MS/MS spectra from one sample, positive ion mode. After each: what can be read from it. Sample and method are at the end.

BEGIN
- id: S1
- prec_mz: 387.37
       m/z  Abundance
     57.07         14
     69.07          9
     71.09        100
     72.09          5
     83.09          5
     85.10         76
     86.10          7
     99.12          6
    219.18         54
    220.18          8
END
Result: C24H51OS+; most likely C24H50OS as [M+H]+. No structure assigned. Confidence 0.83. Elutes at 1715 s.
Possible structures for C24H50OS [M+H]+ (probability): 30% 1-dodecylsulfinyldodecane, CCCCCCCCCCCCS(=O)CCCCCCCCCCCC; 6% 5-dodecan-5-ylsulfinyldodecane, CCCCCCCC(CCCC)S(=O)C(CCCC)CCCCCCC; 64% other

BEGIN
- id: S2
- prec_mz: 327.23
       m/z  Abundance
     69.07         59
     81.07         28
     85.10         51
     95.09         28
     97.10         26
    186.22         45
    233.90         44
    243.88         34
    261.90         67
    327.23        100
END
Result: Best ion formula, uncertain: C17H36NaO2S+. This ion alone may not settle the call. Elutes at 1691 s.

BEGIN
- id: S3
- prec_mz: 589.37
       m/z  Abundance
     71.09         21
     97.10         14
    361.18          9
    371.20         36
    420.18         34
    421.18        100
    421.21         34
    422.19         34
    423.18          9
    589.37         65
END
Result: Best ion formula, uncertain: C30H62KO4S2+. This ion alone may not settle the call. Confidence 0.51. Elutes at 1716 s.

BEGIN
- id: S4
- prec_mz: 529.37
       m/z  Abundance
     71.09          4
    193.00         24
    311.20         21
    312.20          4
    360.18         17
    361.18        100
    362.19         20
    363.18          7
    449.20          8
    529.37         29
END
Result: C28H58NaO3S2+; most likely C28H58O3S2 as [M+Na]+. No structure assigned. Confidence 0.80. Elutes at 1694 s.
Possible structures for C28H58O3S2 [M+Na]+ (probability): 21% CCCCCCCCCCCCS(=O)CCOCCS(=O)CCCCCCCCCCCC (in silico); 79% other

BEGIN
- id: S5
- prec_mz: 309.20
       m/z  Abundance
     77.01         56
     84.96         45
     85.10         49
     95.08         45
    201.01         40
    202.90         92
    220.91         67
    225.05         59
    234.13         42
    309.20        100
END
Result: Best ion formula, uncertain: C16H30NaO4+. This spectrum alone may not be enough to confirm it. Elutes at 1654 s.

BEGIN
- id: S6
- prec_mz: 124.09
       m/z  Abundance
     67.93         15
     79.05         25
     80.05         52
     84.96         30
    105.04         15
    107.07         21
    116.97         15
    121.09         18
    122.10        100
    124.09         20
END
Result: C6H10N3+; most likely C6H9N3 as [M+H]+. No structure assigned. Elutes at 1754 s.

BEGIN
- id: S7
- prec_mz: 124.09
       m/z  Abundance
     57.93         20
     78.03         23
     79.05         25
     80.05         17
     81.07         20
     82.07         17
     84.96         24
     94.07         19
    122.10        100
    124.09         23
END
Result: Best ion formula, uncertain: C6H10N3+. Elutes at 1725 s.

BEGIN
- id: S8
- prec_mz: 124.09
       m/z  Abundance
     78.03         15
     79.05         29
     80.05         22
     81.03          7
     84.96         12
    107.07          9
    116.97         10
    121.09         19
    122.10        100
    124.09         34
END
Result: Best ion formula, uncertain: C6H10N3+. This scan alone may not settle the call. Elutes at 1764 s.

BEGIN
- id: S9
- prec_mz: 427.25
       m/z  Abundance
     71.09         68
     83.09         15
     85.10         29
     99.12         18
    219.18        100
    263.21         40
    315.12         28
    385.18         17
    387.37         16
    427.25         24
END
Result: Best ion formula, uncertain: C24H36NaO5+. This scan alone may not settle the call. Elutes at 1745 s.

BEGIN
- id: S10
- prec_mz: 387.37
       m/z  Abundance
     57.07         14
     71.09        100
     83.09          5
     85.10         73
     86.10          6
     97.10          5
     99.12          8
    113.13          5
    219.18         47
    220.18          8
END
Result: C24H51OS+; most likely C24H50OS as [M+H]+. No structure assigned. Confidence 0.83. Elutes at 1717 s.
Possible structures for C24H50OS [M+H]+ (probability): 30% 1-dodecylsulfinyldodecane, CCCCCCCCCCCCS(=O)CCCCCCCCCCCC; 6% 5-dodecan-5-ylsulfinyldodecane, CCCCCCCC(CCCC)S(=O)C(CCCC)CCCCCCC; 64% other

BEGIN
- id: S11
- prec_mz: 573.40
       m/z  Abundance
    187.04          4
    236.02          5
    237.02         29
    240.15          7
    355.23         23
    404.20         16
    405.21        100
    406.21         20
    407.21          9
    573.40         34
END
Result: Best ion formula, uncertain: C30H62NaO4S2+. Confidence 0.63. Elutes at 1694 s.

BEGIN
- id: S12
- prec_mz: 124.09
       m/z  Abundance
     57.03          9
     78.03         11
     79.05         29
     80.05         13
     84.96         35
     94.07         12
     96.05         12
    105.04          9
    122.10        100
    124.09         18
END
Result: C6H10N3+; most likely C6H9N3 as [M+H]+. No structure assigned. Elutes at 1737 s.

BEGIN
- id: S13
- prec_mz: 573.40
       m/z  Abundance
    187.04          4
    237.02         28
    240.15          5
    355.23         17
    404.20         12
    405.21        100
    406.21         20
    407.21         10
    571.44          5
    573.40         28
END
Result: Best ion formula, uncertain: C30H62NaO4S2+. Confidence 0.63. Elutes at 1691 s.

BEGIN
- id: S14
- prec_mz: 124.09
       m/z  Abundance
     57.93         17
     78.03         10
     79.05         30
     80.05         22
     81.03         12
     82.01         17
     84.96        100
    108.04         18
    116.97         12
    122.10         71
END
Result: Best ion formula, uncertain: C6H10N3+. Elutes at 1642 s.

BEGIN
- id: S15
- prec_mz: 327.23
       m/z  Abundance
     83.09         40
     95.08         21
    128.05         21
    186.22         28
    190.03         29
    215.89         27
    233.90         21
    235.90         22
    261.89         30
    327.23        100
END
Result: Best ion formula, uncertain: C17H36NaO2S+. This ion alone may not settle the call. Elutes at 1686 s.

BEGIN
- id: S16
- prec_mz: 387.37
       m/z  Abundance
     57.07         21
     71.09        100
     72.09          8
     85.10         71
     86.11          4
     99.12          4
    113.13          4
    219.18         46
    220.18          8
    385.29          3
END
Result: C24H51OS+; most likely C24H50OS as [M+H]+. No structure assigned. Confidence 0.83. Elutes at 1720 s.
Possible structures for C24H50OS [M+H]+ (probability): 30% 1-dodecylsulfinyldodecane, CCCCCCCCCCCCS(=O)CCCCCCCCCCCC; 6% 5-dodecan-5-ylsulfinyldodecane, CCCCCCCC(CCCC)S(=O)C(CCCC)CCCCCCC; 64% other

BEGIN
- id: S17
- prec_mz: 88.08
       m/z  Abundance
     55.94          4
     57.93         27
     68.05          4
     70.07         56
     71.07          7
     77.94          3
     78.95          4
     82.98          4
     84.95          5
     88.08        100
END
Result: C4H10NO+; most likely C4H9NO as [M+H]+. No structure assigned. Confidence 0.88. Elutes at 1735 s.
Possible structures for C4H9NO [M+H]+ (probability): 15% 3-aminobut-3-en-2-ol, C=C(N)C(C)O; 11% 2-(1-Aziridinyl)ethanol, OCCN1CC1; 10% (1-methylaziridin-2-yl)methanol, CN1CC1CO; 64% other

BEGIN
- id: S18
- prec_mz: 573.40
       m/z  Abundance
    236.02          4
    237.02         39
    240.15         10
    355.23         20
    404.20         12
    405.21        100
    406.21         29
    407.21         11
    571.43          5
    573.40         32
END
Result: Best ion formula, uncertain: C30H62NaO4S2+. Confidence 0.63. Elutes at 1692 s.

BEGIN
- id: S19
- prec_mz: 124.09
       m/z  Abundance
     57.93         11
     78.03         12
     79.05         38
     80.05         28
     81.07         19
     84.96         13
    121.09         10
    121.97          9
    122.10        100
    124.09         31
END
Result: Best ion formula, uncertain: C6H10N3+. Elutes at 1758 s.

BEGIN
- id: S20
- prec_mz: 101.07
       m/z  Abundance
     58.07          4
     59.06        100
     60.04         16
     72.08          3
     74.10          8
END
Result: C4H9N2O+; most likely C4H8N2O as [M+H]+. No structure assigned. Confidence 0.82. Elutes at 1729 s.
Possible structures for C4H8N2O [M+H]+ (probability): 10% N-(1-aminoethylidene)acetamide, CC(=O)N=C(C)N; 5% N-(methyliminomethyl)acetamide, CN=CNC(C)=O; 85% other

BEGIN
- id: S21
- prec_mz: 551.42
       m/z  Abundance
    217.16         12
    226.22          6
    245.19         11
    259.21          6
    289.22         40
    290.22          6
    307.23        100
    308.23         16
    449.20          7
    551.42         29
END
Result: C30H63O4S2+; most likely C30H62O4S2 as [M+H]+. No structure assigned. Confidence 0.89. Elutes at 1694 s.
Possible structures for C30H62O4S2 [M+H]+ (probability): 19% CCCCCCCCCCCCS(=O)CCOCCOCCS(=O)CCCCCCCCCCCC (in silico); 81% other

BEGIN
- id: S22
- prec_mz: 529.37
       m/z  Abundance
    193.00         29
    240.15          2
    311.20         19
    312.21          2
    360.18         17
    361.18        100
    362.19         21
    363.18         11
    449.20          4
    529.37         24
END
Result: C28H58NaO3S2+; most likely C28H58O3S2 as [M+Na]+. No structure assigned. Confidence 0.81. Elutes at 1699 s.
Possible structures for C28H58O3S2 [M+Na]+ (probability): 21% CCCCCCCCCCCCS(=O)CCOCCS(=O)CCCCCCCCCCCC (in silico); 79% other

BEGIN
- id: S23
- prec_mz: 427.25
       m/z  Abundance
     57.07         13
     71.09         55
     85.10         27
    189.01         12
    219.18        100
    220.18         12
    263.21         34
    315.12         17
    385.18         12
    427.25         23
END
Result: Best ion formula, uncertain: C24H36NaO5+. This scan alone may not settle the call. Elutes at 1746 s.

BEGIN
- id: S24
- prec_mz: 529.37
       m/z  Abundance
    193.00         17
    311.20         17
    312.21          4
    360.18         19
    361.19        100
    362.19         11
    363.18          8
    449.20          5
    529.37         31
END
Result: C28H58NaO3S2+; most likely C28H58O3S2 as [M+Na]+. No structure assigned. Confidence 0.81. Elutes at 1697 s.
Possible structures for C28H58O3S2 [M+Na]+ (probability): 21% CCCCCCCCCCCCS(=O)CCOCCS(=O)CCCCCCCCCCCC (in silico); 79% other

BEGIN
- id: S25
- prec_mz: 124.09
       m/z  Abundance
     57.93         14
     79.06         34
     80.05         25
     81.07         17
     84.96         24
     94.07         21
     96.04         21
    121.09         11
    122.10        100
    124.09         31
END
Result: Best ion formula, uncertain: C6H10N3+. Elutes at 1762 s.

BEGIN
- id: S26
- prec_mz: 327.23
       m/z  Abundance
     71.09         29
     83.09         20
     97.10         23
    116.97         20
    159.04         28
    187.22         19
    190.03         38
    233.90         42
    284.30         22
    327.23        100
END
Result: Best ion formula, uncertain: C17H36NaO2S+. This ion alone may not settle the call. Elutes at 1689 s.

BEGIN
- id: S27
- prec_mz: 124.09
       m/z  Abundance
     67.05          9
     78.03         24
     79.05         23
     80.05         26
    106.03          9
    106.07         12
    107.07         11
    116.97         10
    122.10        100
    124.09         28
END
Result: Best ion formula, uncertain: C6H10N3+. Elutes at 1753 s.

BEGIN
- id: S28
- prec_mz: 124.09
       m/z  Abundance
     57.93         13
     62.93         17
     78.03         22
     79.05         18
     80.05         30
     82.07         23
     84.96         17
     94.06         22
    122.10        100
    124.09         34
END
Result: Best ion formula, uncertain: C6H10N3+. Elutes at 1734 s.

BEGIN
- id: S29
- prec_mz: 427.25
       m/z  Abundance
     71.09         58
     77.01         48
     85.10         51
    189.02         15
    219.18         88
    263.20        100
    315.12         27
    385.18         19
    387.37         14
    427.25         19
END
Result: C24H36NaO5+; most likely C24H36O5 as [M+Na]+. No structure assigned. This scan alone may not settle the call. Confidence 0.87. Elutes at 1750 s.
Possible structures for C24H36O5 [M+Na]+ (probability): 7% CCCCC(CC)COC(=O)c1ccccc1C(=O)OCC(CC)CCC(C)=O (in silico); 4% 2-O-octanoyl 1-O-octyl benzene-1,2-dicarboxylate, CCCCCCCCOC(=O)c1ccccc1C(=O)OC(=O)CCCCCCC; 89% other

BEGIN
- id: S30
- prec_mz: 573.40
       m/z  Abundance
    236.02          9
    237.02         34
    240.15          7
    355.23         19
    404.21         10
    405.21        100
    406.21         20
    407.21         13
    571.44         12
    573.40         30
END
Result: Best ion formula, uncertain: C30H62NaO4S2+. Confidence 0.63. Elutes at 1689 s.

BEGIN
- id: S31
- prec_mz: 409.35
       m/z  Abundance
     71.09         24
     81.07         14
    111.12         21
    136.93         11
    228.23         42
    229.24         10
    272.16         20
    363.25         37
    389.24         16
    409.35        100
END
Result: Best ion formula, uncertain: C24H50NaOS+. This ion alone may not settle the call. Elutes at 1714 s.

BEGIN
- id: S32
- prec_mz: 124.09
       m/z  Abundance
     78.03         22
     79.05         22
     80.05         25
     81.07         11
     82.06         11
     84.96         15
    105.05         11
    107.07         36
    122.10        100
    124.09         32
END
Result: Best ion formula, uncertain: C6H10N3+. Elutes at 1751 s.

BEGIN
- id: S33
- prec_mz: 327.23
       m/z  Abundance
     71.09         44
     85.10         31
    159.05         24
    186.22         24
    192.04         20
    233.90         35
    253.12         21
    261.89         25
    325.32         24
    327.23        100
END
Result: Best ion formula, uncertain: C17H36NaO2S+. This ion alone may not settle the call. Elutes at 1688 s.

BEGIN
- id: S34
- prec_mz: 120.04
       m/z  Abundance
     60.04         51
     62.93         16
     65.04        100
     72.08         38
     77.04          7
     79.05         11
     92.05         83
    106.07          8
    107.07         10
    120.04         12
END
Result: Best ion formula, uncertain: C7H6NO+. This spectrum alone may not be enough to confirm it. Confidence 0.57. Elutes at 1753 s.
Possible structures for C7H7NO2 [M+H-H2O]+ (probability): 43% 2-Aminobenzoic acid, Nc1ccccc1C(=O)O; 57% other

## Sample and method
MS platform: maXis
Study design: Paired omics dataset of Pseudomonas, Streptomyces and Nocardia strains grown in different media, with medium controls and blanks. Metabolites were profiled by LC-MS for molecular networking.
Run type: blank
Study: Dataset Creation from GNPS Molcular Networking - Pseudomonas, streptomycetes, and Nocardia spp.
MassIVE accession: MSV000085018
